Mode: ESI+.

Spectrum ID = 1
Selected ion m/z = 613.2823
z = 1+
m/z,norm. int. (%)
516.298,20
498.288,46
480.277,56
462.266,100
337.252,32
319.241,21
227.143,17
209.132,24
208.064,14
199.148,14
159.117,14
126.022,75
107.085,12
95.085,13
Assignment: [M+NH4]+ of C26H45NO10S2; a weak lead is 3-Sulfocholyltaurine, CC(CCC(=O)NCCS(=O)(=O)O)C1CCC2C3C(O)CC4CC(OS(=O)(=O)O)CCC4(C)C3CC(O)C12C or something close to it. Class: Steroids and steroid derivatives. Estimated probability 0.52. Elutes at 5.1 min.
Possible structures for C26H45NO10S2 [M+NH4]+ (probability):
- 0.26 3-Sulfocholyltaurine, CC(CCC(=O)NCCS(=O)(=O)O)C1CCC2C3C(O)CC4CC(OS(=O)(=O)O)CCC4(C)C3CC(O)C12C
- 0.16 CC(CCC(=O)NCCS(=O)(=O)O)C1CCC2C3C(OS(=O)(=O)O)CC4CC(O)CCC4(C)C3CC(O)C12C
- 0.58 none of these
Peak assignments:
- m/z 95.085 C7H11+
- m/z 107.085 C8H11+
- m/z 126.022 C2H8NO3S+
- m/z 159.117 C12H15+
- m/z 199.148 C15H19+
- m/z 208.064 C7H14NO4S+
- m/z 227.143 C16H19O+
- m/z 462.266 C22H40NO9+
- m/z 480.277 C22H42NO10+
- m/z 516.298 C26H46NO7S+ (loss of H3NO3S)

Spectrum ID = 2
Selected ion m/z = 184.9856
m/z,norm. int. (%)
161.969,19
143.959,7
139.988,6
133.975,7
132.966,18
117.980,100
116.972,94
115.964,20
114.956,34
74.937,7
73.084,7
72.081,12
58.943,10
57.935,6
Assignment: Reads as inorganic or metal-containing ion. Estimated probability 0.80. Elutes at 5.1 min.

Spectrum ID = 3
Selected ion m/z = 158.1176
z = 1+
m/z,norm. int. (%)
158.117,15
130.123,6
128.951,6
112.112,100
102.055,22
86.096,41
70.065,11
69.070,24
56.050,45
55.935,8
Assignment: C8H16NO2+; most likely C8H15NO2 as [M+H]+. No structure assigned. Estimated probability 0.86. Elutes at 5.2 min.
Possible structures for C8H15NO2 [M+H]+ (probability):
- 0.13 2-(ethenylamino)-4-methylpentanoic acid, C=CNC(CC(C)C)C(=O)O
- 0.04 2-methyl-4-(2-methylpropyl)-1,3-oxazolidin-5-one, CC(C)CC1NC(C)OC1=O
- 0.83 none of these
Peak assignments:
- m/z 56.050 C3H6N+
- m/z 69.070 C5H9+ (loss of C3H7NO2)
- m/z 70.065 C4H8N+ (loss of C4H8O2)
- m/z 86.096 C5H12N+ (loss of C3H4O2)
- m/z 102.055 C4H8NO2+ (loss of C4H8)
- m/z 112.112 C7H14N+ (loss of CH2O2)
- m/z 130.123 C7H16NO+ (loss of CO)
- m/z 158.117 precursor

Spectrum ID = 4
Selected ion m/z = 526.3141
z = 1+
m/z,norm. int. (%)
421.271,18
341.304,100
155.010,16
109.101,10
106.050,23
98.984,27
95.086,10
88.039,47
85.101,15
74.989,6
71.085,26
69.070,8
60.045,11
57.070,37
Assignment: Tentatively the lipid LPS 18:0 (C24H48NO9P, [M+H]+). Estimated probability 0.68. Elutes at 5.2 min.
Peak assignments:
- m/z 57.070 C4H9+
- m/z 60.045 C2H6NO+
- m/z 69.070 C5H9+
- m/z 71.085 C5H11+
- m/z 85.101 C6H13+
- m/z 88.039 C3H6NO2+
- m/z 95.086 C7H11+
- m/z 98.984 H4O4P+
- m/z 106.050 C3H8NO3+
- m/z 109.101 C8H13+
- m/z 155.010 C3H8O5P+
- m/z 341.304 C21H41O3+
- m/z 421.271 C21H42O6P+

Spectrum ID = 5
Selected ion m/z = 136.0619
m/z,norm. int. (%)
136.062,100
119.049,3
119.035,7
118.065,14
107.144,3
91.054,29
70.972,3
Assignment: The ion is C5H6N5+. Elutes at 5.2 min.

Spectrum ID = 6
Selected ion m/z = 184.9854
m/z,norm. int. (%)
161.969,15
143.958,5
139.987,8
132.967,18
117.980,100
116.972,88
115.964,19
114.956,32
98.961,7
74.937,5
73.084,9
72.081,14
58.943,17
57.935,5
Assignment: Reads as inorganic or metal-containing ion. Estimated probability 0.80. Elutes at 5.2 min.

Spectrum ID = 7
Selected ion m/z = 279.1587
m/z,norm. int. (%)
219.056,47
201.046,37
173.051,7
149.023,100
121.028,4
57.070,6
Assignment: Likely Dibutyl phthalate, CCCCOC(=O)c1ccccc1C(=O)OCCCC or a close isomer (C16H22O4, [M+H]+). Class: Benzene and substituted derivatives. A better scan would help confirm this. Estimated probability 0.72. Elutes at 5.2 min.
Possible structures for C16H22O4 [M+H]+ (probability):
- 0.72 Dibutyl phthalate, CCCCOC(=O)c1ccccc1C(=O)OCCCC
- 0.06 Diisobutyl phthalate, CC(C)COC(=O)c1ccccc1C(=O)OCC(C)C
- 0.22 none of these
Peak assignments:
- m/z 57.070 C4H9+
- m/z 121.028 C7H5O2+
- m/z 149.023 C8H5O3+

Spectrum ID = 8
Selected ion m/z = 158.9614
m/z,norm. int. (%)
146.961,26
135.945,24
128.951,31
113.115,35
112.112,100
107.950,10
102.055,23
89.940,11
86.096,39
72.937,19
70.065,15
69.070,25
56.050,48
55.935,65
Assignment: Likely iron adduct ion: FeC3H5NO3+. Estimated probability 0.96. Elutes at 5.2 min.

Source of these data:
Organism: Mus musculus
Mass spectrometer: Q Exactive
Study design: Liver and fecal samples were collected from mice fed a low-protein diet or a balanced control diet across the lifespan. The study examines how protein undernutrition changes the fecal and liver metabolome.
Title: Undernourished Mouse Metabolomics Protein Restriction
